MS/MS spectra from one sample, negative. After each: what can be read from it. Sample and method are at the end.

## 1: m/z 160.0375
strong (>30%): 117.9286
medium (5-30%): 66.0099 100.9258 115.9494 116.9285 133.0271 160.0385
Best ion formula, uncertain: C5H2N7-. Much of the strong signal is not assigned to this ion. Retention 4.2 min. Collision energy 40.

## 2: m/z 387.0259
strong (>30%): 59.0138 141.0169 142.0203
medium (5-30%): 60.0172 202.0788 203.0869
Reads as salt cluster ion (C10H15O10Na4-). Estimated probability 0.86. Retention 4.2 min. Collision energy 40.

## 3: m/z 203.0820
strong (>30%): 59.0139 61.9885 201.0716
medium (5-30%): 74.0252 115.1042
Not annotated. The spectrum may be mixed. Retention 4.2 min. Collision energy 60.

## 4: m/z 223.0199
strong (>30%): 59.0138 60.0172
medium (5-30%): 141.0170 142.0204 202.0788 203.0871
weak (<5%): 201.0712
Reads as salt cluster ion (C6H9O6Na2-). Estimated probability 0.97. Retention 4.2 min. Collision energy 40.

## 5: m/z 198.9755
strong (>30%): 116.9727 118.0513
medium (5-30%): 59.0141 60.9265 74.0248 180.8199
Reads as salt cluster ion (C4H6O4ClNa2-). Estimated probability 0.95. Retention 4.2 min. Collision energy 40.

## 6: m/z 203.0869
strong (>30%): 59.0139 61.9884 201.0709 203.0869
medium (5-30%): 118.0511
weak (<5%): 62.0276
Best ion formula, uncertain: C8H17N2P2-. May be an in-source fragment. Retention 4.2 min. Collision energy 40.

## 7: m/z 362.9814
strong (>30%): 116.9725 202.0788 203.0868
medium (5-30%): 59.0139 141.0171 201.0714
Reads as salt cluster ion (C8H12O8ClNa4-). Estimated probability 0.79. Retention 4.2 min. Collision energy 40.

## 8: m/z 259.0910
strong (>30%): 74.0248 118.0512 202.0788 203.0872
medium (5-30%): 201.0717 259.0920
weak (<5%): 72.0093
Unknown. Retention 4.2 min. Collision energy 40.

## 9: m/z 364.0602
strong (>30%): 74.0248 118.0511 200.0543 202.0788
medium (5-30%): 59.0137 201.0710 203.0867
Unknown. Retention 4.2 min. Collision energy 40.

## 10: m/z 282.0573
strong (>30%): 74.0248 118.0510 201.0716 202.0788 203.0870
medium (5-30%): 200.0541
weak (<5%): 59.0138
Not annotated. Retention 4.2 min. Collision energy 40.

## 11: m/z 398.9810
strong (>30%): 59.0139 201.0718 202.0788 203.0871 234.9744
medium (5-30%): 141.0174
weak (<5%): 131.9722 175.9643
Reads as copper adduct ion (CuC12H16O9S-). Estimated probability 0.55. Retention 4.3 min. Collision energy 40.

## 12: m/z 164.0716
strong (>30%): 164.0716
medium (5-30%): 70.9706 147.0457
[M-H]- of C9H11NO2, probably Phenylalanine, NC(Cc1ccccc1)C(=O)O. Class: Carboxylic acids and derivatives. A better scan would help confirm this. Estimated probability 0.81. Retention 4.3 min. Collision energy 10.
Peak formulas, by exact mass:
m/z 147.0457 C9H7O2- (loss of NH3)
m/z 164.0716 precursor
Chance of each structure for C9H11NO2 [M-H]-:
Phenylalanine, NC(Cc1ccccc1)C(=O)O, p=81%
not listed, p=19%

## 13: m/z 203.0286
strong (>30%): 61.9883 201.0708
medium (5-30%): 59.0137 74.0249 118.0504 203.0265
Not annotated. The spectrum may be mixed. Retention 4.3 min. Collision energy 40.

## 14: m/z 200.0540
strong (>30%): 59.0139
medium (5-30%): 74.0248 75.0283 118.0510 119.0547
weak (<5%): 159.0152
Ion C6H11NNaO5-, likely [M+Na-2H]- of C6H13NO5; structure open. This ion alone may not settle the call. Estimated probability 0.87. Retention 4.3 min. Collision energy 40.
Peak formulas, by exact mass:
m/z 59.0139 C2H3O2-
m/z 74.0248 C2H4NO2-
m/z 118.0510 C4H8NO3- (loss of C2H3NaO2)

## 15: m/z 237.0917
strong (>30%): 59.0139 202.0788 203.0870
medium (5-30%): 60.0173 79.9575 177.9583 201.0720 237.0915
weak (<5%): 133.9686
Candidate ion formulas, none certain: C16H13O2- (score 0.93, explains 50%). The first would be C16H14O2 as [M-H]-. The spectrum may be mixed. Retention 4.3 min. Collision energy 40.

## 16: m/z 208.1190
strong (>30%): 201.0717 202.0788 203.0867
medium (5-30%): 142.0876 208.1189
Best ion formula, uncertain: C8H18NO5-. Much of the strong signal is not assigned to this ion. Retention 4.3 min. Collision energy 40.

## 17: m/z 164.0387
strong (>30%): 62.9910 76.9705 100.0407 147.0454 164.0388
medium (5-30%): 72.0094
[M-H]- of C5H11NO3S, probably Methionine sulfoxide, C[S+]([O-])CCC(N)C(=O)O. Class: Carboxylic acids and derivatives. Estimated probability 0.86. Retention 4.3 min. Collision energy 40.
Peak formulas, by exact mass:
m/z 62.9910 CH3OS-
m/z 72.0094 C2H2NO2- (loss of C3H8OS)
m/z 76.9705 CHO2S- (loss of C4H9NO)
m/z 100.0407 C4H6NO2- from *CCC(N)C(=O)O
m/z 164.0388 precursor
Chance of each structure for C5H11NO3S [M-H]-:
Methionine sulfoxide, C[S+]([O-])CCC(N)C(=O)O, p=86%
not listed, p=14%

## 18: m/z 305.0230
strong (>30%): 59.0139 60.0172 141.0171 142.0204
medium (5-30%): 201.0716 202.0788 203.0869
Reads as salt cluster ion (C8H12O8Na3-). Estimated probability 0.96. Retention 4.3 min. Collision energy 40.

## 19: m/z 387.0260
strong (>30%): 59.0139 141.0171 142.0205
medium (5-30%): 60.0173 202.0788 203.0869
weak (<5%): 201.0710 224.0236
Reads as salt cluster ion (C10H15O10Na4-). Estimated probability 0.86. Retention 4.3 min. Collision energy 40.

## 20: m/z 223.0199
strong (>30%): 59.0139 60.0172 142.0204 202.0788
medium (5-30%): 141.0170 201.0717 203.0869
Reads as salt cluster ion (C6H9O6Na2-). A better scan would help confirm this. Estimated probability 0.95. Retention 4.3 min. Collision energy 40.

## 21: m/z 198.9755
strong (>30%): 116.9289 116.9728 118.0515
Reads as salt cluster ion (C4H6O4ClNa2-). A better scan would help confirm this. Estimated probability 0.93. Retention 4.3 min. Collision energy 40.

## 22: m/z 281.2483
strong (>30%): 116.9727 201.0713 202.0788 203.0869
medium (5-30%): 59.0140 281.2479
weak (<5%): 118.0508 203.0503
The ion is C18H33O2-. Much of the strong signal is not assigned to this ion. The spectrum may be mixed. Retention 4.3 min. Collision energy 40.

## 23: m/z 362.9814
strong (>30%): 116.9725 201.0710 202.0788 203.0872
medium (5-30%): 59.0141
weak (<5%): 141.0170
Reads as salt cluster ion (C8H12O8ClNa4-). Estimated probability 0.79. Retention 4.3 min. Collision energy 40.

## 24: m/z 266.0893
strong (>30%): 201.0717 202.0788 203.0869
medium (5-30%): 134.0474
Best ion formula, uncertain: C10H12N5O4-. Much of the strong signal is not assigned to this ion. Retention 4.3 min. Collision energy 50.

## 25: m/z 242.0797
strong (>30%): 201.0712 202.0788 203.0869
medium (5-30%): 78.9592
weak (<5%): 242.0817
Best ion formula, uncertain: C7H17NO6P-. This spectrum alone may not be enough to confirm it. Much of the strong signal is not assigned to this ion. Retention 4.3 min. Collision energy 50.

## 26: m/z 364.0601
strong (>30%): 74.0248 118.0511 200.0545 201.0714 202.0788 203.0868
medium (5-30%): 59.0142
Unassigned. Retention 4.3 min. Collision energy 40.

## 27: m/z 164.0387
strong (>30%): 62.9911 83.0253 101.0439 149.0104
Ion C5H10NO3S-, likely [M-H]- of C5H11NO3S; structure open. Much of the strong signal is not assigned to this ion. Retention 4.3 min. Collision energy 40.

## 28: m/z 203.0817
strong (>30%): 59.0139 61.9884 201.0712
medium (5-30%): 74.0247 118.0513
No annotation. The spectrum may be mixed. Retention 4.3 min. Collision energy 60.

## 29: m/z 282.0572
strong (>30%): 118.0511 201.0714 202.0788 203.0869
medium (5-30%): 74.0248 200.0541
No confident match or formula. Retention 4.3 min. Collision energy 40.

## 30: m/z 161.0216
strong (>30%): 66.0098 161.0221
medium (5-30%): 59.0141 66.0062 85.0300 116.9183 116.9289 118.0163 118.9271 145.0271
Precursor loses HNCO to 118.0163. The spectrum may be mixed. Retention 4.3 min. Collision energy 40.

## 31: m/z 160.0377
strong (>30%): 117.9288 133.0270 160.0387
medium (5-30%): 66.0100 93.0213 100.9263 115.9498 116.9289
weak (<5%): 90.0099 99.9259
Best ion formula, uncertain: C5H2N7-. The spectrum may be mixed. Retention 4.3 min. Collision energy 40.

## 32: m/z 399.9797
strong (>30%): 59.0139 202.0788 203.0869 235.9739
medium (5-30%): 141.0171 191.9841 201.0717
Reads as salt cluster ion (C8H14NO10PNa2K-). Estimated probability 0.84. Retention 4.3 min. Collision energy 40.

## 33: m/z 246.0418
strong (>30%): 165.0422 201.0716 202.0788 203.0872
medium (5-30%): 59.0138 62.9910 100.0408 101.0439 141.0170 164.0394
Not annotated. Retention 4.3 min. Collision energy 40.

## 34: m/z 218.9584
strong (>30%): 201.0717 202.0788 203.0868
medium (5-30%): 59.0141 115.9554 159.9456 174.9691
Precursor loses CO2 to 174.9691. Retention 4.4 min. Collision energy 40.

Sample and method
Mass spectrometer: Thermo Orbitrap Exploris 120
Run type: pooled QC
Sample metadata: chromatography: HILIC; Atlantis Premier BEH Z-HILIC Column (2.1 × 100 mm, 1.7 μm); material: Colon
Study: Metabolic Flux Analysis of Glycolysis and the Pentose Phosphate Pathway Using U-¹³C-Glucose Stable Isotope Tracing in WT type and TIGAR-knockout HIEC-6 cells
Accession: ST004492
